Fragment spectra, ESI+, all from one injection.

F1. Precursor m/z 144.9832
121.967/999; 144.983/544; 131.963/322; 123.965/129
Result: Likely inorganic or metal-containing ion. This scan alone may not settle the call. RT 13.1 min.

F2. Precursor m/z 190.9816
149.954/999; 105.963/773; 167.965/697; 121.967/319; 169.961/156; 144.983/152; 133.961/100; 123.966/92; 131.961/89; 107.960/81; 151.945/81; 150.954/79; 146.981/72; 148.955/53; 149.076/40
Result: Likely inorganic or metal-containing ion. RT 13.3 min.

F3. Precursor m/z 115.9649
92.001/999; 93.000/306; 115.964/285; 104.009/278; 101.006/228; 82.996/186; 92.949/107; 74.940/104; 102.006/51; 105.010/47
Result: Likely inorganic or metal-containing ion. This scan alone may not settle the call. RT 13.2 min.

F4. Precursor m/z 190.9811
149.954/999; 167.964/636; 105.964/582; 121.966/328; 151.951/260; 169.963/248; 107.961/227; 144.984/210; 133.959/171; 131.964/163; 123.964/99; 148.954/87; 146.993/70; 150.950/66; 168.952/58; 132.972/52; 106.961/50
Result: Likely inorganic or metal-containing ion. RT 13.3 min.

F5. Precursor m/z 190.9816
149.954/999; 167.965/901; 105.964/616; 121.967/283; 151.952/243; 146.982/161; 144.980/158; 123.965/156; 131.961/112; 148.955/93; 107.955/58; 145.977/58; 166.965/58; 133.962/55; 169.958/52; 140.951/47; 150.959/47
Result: Likely inorganic or metal-containing ion. RT 13.3 min.

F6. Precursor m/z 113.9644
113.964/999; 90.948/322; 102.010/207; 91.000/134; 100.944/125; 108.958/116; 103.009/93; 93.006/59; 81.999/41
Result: Reads as iron adduct ion (FeC2H4NO+). This scan alone may not settle the call. RT 13.5 min.

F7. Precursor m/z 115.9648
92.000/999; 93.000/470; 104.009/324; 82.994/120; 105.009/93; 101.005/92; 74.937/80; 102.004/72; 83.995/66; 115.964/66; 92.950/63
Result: Likely inorganic or metal-containing ion. This scan alone may not settle the call. RT 13.3 min.

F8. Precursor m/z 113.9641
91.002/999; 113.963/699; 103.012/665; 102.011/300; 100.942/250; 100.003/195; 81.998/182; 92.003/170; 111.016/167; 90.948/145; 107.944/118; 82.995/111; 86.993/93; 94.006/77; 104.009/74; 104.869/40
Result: Likely inorganic or metal-containing ion. This scan alone may not settle the call. RT 13.4 min.

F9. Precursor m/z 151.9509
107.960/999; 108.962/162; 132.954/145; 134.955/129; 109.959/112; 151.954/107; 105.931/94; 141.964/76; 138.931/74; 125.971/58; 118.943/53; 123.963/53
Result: Likely inorganic or metal-containing ion. RT 13.3 min.

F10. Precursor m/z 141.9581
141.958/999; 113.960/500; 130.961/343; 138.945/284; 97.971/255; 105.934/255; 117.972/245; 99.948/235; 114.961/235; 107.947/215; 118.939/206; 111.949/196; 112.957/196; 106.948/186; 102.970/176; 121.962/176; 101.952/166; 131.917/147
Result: Likely inorganic or metal-containing ion. This scan alone may not settle the call. RT 13.4 min.

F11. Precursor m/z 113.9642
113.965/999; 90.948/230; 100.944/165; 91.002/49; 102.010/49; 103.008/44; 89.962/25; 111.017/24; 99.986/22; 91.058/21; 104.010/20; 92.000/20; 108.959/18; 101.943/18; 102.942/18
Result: Reads as iron adduct ion (FeC2H4NO+). RT 13.5 min.

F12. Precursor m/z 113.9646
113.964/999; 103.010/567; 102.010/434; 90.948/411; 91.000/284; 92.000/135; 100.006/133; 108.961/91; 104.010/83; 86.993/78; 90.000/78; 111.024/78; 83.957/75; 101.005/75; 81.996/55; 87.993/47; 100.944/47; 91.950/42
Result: Reads as iron adduct ion (FeC2H4NO+). This scan alone may not settle the call. RT 13.4 min.

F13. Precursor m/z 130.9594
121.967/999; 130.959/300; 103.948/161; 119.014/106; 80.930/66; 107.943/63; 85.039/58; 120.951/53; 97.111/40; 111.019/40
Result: Likely inorganic or metal-containing ion. RT 13.3 min.

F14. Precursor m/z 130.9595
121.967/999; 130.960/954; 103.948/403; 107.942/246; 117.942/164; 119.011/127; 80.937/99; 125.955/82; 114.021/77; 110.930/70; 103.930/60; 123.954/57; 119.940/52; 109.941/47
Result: Likely inorganic or metal-containing ion. RT 13.3 min.

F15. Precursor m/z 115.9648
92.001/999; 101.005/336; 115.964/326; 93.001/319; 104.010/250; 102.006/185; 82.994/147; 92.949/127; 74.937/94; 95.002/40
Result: Likely inorganic or metal-containing ion. This scan alone may not settle the call. RT 13.3 min.

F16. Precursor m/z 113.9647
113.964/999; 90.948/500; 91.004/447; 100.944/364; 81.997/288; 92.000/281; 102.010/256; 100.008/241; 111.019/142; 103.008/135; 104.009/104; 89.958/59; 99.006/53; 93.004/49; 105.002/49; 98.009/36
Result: Reads as iron adduct ion (FeC2H4NO+). This scan alone may not settle the call. RT 13.4 min.

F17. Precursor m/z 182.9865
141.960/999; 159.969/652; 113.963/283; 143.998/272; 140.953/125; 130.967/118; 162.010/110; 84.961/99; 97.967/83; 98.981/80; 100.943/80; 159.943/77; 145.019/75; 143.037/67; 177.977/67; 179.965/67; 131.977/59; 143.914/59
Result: Likely inorganic or metal-containing ion. This scan alone may not settle the call. RT 13.5 min.

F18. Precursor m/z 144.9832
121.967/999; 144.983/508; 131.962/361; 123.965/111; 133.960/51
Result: Likely inorganic or metal-containing ion. This scan alone may not settle the call. RT 13.2 min.

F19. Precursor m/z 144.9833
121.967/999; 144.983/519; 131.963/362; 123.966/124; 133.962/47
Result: Tentative composition C5H2N2NaS+. This spectrum alone may not be enough to confirm it. Some main peaks are unassigned, so the spectrum may be mixed. RT 13.1 min.

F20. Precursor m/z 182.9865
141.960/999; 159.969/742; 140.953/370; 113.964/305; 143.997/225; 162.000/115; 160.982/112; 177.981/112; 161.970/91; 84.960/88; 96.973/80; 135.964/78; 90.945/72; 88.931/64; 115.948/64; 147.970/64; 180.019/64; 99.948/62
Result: Likely inorganic or metal-containing ion. This scan alone may not settle the call. RT 13.5 min.

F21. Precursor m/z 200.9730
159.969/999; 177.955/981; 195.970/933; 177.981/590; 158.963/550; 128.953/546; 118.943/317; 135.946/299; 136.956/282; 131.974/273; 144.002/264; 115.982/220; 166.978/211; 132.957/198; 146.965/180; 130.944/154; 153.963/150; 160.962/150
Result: Likely inorganic or metal-containing ion. RT 13.5 min.

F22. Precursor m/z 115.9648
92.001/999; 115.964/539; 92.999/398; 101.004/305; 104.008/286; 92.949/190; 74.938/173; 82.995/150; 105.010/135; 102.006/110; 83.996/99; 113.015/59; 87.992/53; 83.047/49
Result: Likely inorganic or metal-containing ion. This scan alone may not settle the call. RT 13.2 min.

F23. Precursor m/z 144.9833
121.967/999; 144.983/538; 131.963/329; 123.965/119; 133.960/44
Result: Tentative composition C5H2N2NaS+. This spectrum alone may not be enough to confirm it. Some main peaks are unassigned, so the spectrum may be mixed. RT 13.1 min.

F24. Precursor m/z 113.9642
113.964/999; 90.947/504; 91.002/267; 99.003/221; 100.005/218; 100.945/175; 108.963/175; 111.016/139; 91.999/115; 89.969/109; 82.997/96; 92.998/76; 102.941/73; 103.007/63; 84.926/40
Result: Likely inorganic or metal-containing ion. This scan alone may not settle the call. RT 13.4 min.

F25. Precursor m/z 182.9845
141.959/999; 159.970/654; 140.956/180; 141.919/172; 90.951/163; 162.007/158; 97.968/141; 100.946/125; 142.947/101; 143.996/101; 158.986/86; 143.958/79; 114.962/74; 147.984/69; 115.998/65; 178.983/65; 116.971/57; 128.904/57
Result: Likely inorganic or metal-containing ion. This scan alone may not settle the call. RT 13.4 min.

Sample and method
Mass spectrometer: maXis 4G
Preparation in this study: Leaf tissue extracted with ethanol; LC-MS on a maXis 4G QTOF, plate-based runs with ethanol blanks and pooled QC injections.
Run details: run type: pooled QC
Study: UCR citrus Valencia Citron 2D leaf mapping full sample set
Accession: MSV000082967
